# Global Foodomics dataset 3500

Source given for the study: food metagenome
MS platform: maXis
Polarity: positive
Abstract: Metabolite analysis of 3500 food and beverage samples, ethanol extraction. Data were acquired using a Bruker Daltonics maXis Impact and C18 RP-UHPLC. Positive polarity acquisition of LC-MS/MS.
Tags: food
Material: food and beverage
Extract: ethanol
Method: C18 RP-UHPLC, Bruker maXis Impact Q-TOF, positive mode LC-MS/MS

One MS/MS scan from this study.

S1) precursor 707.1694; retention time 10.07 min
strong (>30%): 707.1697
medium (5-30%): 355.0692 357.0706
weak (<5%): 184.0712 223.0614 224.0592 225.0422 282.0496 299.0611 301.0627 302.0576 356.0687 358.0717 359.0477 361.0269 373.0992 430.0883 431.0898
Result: Likely siloxane background ion. This scan alone may not settle the call.
